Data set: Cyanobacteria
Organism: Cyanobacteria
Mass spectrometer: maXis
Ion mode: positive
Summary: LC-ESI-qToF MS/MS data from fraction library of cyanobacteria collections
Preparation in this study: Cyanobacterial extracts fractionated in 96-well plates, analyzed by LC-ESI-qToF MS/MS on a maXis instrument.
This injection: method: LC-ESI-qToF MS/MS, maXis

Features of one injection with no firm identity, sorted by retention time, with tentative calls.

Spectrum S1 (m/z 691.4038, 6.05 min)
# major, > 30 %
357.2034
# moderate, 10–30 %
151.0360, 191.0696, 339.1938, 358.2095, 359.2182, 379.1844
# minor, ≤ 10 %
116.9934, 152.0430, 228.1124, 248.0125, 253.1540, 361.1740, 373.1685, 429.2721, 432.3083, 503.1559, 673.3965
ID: Best ion formula, uncertain: C38H59O11+.
Fragment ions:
673.3965 C38H57O10+ (H2O lost)
429.2721 C19H41O10+
361.1740 C13H29O11+
359.2182 C22H31O4+
357.2034 C22H29O4+
339.1938 C22H27O3+
191.0696 C11H11O3+

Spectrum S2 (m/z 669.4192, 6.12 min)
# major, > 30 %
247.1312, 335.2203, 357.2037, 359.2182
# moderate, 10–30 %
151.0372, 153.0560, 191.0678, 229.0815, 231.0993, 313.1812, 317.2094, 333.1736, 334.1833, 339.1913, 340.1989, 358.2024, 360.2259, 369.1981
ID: Likely formula C34H62O11 ([M+Na]+, ion C34H62NaO11+). This ion alone may not settle the call.
Fragment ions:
313.1812 C20H25O3+
191.0678 C9H12NaO3+
153.0560 C8H9O3+

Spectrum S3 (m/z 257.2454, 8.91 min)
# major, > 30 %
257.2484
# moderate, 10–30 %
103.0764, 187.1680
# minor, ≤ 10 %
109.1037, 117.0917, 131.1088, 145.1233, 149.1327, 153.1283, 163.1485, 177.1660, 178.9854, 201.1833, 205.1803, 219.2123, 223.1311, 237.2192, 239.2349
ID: Best ion formula, uncertain: C16H33O2+.
